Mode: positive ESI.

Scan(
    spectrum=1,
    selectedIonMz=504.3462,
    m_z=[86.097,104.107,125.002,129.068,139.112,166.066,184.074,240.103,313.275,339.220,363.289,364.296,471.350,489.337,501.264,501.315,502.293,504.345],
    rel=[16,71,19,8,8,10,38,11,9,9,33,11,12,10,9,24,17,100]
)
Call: Ion formula probably C26H51NO6P+. Estimated probability 0.75. Eluted at 7.5 min.
Peak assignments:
- 504.345 precursor
- 364.296 C19H43NO3P+
- 363.289 C23H39O3+
- 313.275 C19H37O3+
- 166.066 C12H8N+
- 139.112 C9H15O+
- 104.107 C5H14NO+
- 86.097 C5H12N+

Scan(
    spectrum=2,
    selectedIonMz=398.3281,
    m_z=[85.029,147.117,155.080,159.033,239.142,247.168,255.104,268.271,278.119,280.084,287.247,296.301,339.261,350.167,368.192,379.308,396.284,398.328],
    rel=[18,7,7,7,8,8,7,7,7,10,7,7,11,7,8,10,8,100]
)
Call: Composition C23H44NO4+; not identified further. A better scan would help confirm this. Eluted at 7.5 min.

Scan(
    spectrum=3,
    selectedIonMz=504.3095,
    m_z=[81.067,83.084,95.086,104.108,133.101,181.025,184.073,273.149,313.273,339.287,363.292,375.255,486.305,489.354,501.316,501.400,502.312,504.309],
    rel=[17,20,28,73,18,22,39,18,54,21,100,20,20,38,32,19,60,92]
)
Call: Ion formula probably C25H47NO7P+. Estimated probability 0.60. Eluted at 7.5 min.
Peak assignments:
- 504.309 precursor
- 375.255 C23H35O4+
- 363.292 C23H39O3+
- 339.287 C21H39O3+
- 313.273 C19H37O3+
- 273.149 C17H21O3+
- 184.073 C5H15NO4P+
- 181.025 C5H10O5P+
- 133.101 C10H13+
- 104.108 C5H14NO+
- 95.086 C7H11+
- 83.084 C6H11+

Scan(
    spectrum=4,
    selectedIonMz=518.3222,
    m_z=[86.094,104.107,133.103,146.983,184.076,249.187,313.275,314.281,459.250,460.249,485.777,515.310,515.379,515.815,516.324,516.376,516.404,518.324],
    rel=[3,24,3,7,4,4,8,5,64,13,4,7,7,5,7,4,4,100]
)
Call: A weak lead: LPC 16:0, C24H50NO7P, [M+Na]+. A better scan would help confirm this. Estimated probability 0.54. Eluted at 7.5 min.
Peak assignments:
- 518.324 precursor
- 459.250 C21H41NaO7P+
- 313.275 C19H37O3+
- 249.187 C16H25O2+
- 184.076 C12H10NO+
- 104.107 C5H14NO+

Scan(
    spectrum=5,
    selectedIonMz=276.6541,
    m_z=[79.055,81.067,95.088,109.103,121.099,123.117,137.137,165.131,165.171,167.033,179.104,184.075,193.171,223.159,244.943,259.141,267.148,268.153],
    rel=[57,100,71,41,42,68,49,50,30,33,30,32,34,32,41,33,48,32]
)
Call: Unknown. Eluted at 7.5 min.

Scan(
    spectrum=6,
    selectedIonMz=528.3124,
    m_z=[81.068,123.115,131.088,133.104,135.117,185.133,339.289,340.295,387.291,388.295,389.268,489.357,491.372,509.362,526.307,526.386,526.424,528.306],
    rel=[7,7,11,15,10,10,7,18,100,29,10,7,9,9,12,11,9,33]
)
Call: Ion formula probably C27H47NO7P+. A better scan would help confirm this. Estimated probability 0.81. Eluted at 7.5 min.
Peak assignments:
- 528.306 precursor
- 389.268 C24H37O4+
- 387.291 C25H39O3+
- 339.289 C21H39O3+
- 185.133 C14H17+
- 135.117 C10H15+
- 123.115 C9H15+

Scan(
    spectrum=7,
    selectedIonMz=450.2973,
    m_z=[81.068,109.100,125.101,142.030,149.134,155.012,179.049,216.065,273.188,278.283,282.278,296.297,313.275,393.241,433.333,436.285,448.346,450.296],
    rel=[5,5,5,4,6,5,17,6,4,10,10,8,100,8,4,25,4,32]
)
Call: Ion formula probably C22H45NO6P+. A better scan would help confirm this. Estimated probability 0.81. Eluted at 7.5 min.
Peak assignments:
- 450.296 precursor
- 436.285 C21H43NO6P+
- 393.241 C19H38O6P+
- 313.275 C19H37O3+
- 296.297 C19H38NO+
- 282.278 C18H36NO+
- 278.283 C19H36N+
- 109.100 C8H13+
- 81.068 C6H9+

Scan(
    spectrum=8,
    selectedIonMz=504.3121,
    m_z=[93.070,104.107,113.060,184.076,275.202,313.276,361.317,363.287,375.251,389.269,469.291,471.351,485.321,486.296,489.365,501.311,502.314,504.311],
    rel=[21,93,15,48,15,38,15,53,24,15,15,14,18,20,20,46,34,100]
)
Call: Composition C25H47NO7P+; not identified further. A better scan would help confirm this. Estimated probability 0.94. Eluted at 7.5 min.
Peak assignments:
- 504.311 precursor
- 486.296 C25H45NO6P+
- 389.269 C24H37O4+
- 375.251 C23H35O4+
- 363.287 C23H39O3+
- 275.202 C18H27O2+
- 184.076 C12H10NO+
- 113.060 C6H9O2+
- 104.107 C5H14NO+
- 93.070 C7H9+

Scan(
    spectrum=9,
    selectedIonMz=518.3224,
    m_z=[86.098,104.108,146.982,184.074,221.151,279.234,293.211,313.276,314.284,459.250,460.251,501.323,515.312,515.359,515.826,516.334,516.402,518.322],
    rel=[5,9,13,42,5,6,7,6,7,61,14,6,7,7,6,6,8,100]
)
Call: Probably LPC 16:0, C24H50NO7P, as [M+Na]+. Estimated probability 0.80. Eluted at 7.6 min.
Peak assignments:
- 518.322 precursor
- 459.250 C21H41NaO7P+
- 279.234 C18H31O2+
- 104.108 C5H14NO+

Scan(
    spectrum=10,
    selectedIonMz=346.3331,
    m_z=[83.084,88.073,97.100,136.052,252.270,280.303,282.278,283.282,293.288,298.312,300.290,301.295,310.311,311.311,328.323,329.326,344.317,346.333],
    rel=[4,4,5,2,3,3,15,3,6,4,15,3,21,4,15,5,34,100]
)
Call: Ion C20H44NO3+, likely [M+H]+ of C20H43NO3; structure open. Estimated probability 0.96. Eluted at 7.6 min.
Peak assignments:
- 346.333 precursor
- 328.323 C20H42NO2+
- 310.311 C20H40NO+
- 300.290 C18H38NO2+
- 298.312 C19H40NO+
- 282.278 C18H36NO+
- 252.270 C17H34N+
- 97.100 C7H13+

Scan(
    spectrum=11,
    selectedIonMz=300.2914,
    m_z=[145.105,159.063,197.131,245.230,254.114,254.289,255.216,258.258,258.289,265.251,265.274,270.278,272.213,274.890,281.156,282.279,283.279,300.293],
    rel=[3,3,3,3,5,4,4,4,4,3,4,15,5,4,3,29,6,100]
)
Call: Ion formula probably C18H38NO2+. Estimated probability 0.84. Eluted at 7.6 min.
Peak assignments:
- 282.279 C18H36NO+
- 270.278 C17H36NO+
- 265.251 C18H33O+

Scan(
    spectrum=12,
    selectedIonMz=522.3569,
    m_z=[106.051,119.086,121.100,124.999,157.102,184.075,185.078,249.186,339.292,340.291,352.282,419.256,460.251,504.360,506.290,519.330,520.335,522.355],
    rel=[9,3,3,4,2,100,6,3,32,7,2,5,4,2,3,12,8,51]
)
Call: Composition C26H53NO7P+; not identified further. A better scan would help confirm this. Estimated probability 0.97. Eluted at 7.6 min.
Peak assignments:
- 522.355 precursor
- 419.256 C21H40O6P+
- 124.999 C2H6O4P+
- 106.051 C3H8NO3+

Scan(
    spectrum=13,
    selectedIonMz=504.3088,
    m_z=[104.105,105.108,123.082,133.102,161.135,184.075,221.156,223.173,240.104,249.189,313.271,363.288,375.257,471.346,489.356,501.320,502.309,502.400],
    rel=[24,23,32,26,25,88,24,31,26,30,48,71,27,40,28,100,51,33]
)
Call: Ion formula probably C25H47NO7P+. Eluted at 7.6 min.

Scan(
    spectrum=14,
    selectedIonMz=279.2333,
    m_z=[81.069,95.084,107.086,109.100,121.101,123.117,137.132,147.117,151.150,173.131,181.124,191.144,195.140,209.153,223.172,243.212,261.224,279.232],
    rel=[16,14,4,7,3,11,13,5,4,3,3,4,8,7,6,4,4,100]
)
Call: Probably FA 18:3, C18H30O2, as [M+H]+. Estimated probability 0.79. Eluted at 7.6 min.
Peak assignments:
- 279.232 precursor
- 261.224 C18H29O+
- 243.212 C18H27+
- 209.153 C13H21O2+
- 191.144 C13H19O+
- 181.124 C11H17O2+
- 147.117 C11H15+
- 137.132 C10H17+
- 123.117 C9H15+
- 121.101 C9H13+
- 109.100 C8H13+
- 107.086 C8H11+
- 95.084 C7H11+
- 81.069 C6H9+

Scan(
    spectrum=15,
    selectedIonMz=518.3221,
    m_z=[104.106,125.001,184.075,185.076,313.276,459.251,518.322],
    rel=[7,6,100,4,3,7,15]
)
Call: Ion C26H49NO7P+, likely [M+H]+ of C26H48NO7P; structure open. Estimated probability 0.85. Eluted at 7.6 min.
Peak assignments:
- 518.322 precursor
- 459.251 C23H40O7P+
- 125.001 C2H6O4P+
- 104.106 C5H14NO+

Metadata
Organism or sample type: Mus musculus
Acquired on: maXis
Study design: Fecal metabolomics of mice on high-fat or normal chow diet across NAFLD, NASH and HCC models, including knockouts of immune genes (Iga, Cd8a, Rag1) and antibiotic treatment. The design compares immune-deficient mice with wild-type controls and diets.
This injection: health: NASH, obesity, CD8KO; strain: C57Bl/6; genotype: Cd8a knockout; time: 6 months; treatment: high-fat diet; extract: ethanol-water (9:1); material: feces; antibiotics: none; method: reverse phase C18, ESI positive, maXis Impact HD
Study: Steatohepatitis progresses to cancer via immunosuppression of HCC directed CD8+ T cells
